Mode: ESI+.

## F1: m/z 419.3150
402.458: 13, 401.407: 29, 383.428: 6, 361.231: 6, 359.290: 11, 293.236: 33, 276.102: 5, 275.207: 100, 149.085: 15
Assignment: Best ion formula, uncertain: C26H43O4+. Some main peaks are unassigned, so the spectrum may be mixed. Eluted at 79.1 min.

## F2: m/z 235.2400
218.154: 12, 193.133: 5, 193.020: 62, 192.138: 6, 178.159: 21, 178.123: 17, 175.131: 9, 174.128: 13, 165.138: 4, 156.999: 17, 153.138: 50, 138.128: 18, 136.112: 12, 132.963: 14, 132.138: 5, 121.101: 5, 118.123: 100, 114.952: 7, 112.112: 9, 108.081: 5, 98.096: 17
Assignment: Possibly a dimer of the ion at 118.123. Formula: undetermined. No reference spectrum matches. Eluted at 79.1 min.

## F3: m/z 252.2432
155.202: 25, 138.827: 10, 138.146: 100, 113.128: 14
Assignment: Composition C15H30N3+; not identified further. A better scan would help confirm this. Some main peaks are unassigned, so the spectrum may be mixed. Eluted at 79.1 min.

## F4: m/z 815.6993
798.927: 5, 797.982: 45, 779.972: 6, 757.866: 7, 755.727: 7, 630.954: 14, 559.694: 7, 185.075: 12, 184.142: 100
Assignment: Best ion formula, uncertain: C47H96N2O6P+. Some main peaks are unassigned, so the spectrum may be mixed. Eluted at 79.2 min.

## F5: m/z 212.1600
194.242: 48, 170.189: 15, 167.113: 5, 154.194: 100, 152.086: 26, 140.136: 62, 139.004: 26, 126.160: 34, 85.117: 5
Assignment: Mass differences fit C3H2O3 to 126.160. Formula: undetermined. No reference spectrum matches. Eluted at 79.2 min.

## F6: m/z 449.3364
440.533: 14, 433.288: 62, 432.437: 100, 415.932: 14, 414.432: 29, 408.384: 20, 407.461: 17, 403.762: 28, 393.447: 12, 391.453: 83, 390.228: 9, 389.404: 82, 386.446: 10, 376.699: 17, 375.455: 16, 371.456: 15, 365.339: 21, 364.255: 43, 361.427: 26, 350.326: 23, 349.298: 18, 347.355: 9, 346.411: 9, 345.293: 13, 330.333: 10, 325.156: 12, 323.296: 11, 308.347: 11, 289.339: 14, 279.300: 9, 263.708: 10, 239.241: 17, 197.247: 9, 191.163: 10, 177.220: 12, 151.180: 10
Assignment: Best ion formula, uncertain: C26H45N2O4+. A better scan would help confirm this. Some main peaks are unassigned, so the spectrum may be mixed. Eluted at 79.4 min.

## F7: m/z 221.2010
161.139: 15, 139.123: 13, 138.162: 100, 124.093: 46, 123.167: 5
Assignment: Best ion formula, uncertain: C14H25N2+. Another ion of the same compound would help confirm this. Some main peaks are unassigned, so the spectrum may be mixed. Eluted at 79.5 min.

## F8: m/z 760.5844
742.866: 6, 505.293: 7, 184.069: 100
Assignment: Composition C42H83NO8P+; not identified further. Eluted at 79.6 min.

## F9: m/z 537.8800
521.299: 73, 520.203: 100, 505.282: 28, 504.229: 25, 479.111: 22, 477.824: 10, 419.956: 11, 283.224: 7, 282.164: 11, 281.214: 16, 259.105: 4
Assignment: Likely inorganic or metal-containing ion. A better scan would help confirm this. Eluted at 79.7 min.

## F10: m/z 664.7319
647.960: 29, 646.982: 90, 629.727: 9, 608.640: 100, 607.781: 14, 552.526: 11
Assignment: Likely inorganic or metal-containing ion. Eluted at 79.7 min.

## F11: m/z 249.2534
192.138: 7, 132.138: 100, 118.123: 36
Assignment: Low-mass fragments fit 132.138 C7H18NO+, 118.123 C6H16NO+. Formula: undetermined. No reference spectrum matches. Eluted at 79.7 min.

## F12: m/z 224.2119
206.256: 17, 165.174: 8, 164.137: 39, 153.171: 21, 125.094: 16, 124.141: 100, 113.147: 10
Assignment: Composition C13H26N3+; not identified further. A better scan would help confirm this. Some main peaks are unassigned, so the spectrum may be mixed. Eluted at 79.8 min.

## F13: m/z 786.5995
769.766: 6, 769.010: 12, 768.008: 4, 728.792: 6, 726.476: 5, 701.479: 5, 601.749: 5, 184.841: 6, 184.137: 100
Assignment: Best ion formula, uncertain: C44H85NO8P+. Eluted at 79.8 min.

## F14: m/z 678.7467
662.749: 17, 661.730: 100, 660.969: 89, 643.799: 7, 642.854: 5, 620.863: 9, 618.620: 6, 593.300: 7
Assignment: Likely inorganic or metal-containing ion. A better scan would help confirm this. Eluted at 79.9 min.

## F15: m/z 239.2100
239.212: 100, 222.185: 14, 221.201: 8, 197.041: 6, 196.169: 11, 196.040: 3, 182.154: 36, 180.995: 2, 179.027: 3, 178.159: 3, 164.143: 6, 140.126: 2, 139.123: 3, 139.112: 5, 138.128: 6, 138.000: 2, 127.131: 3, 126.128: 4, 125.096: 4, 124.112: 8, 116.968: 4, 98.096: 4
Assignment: C14H27N2O+; most likely C14H26N2O as [M+H]+. No structure assigned. Eluted at 80.0 min.
Peak assignments: 239.212 = C14H27N2O+ precursor | 222.185 = C14H24NO+ (loss of NH3) | 221.201 = C14H25N2+ (loss of H2O) | 196.169 = C12H22NO+ (loss of C2H5N) | 182.154 = C11H20NO+ (loss of C3H7N) | 178.159 = C12H20N+ (loss of C2H7NO) | 164.143 = C11H18N+ (loss of C3H9NO) | 139.123 = C8H15N2+ | 139.112 = C9H15O+ | 138.128 = C9H16N+ | 126.128 = C8H16N+ | 125.096 = C8H13O+ | 124.112 = C8H14N+ | 98.096 = C6H12N+

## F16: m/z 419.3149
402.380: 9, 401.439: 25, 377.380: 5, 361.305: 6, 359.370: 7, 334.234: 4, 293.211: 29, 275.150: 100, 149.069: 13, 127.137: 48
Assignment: Best ion formula, uncertain: C26H43O4+. A better scan would help confirm this. Some main peaks are unassigned, so the spectrum may be mixed. Eluted at 80.1 min.

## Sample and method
Organism: Homo sapiens
Mass spectrometer: LTQ Orbitrap Velos
Material: primary human airway epithelial cells
Treatment: icMERS-CoV infection
Time: 0 h
Method: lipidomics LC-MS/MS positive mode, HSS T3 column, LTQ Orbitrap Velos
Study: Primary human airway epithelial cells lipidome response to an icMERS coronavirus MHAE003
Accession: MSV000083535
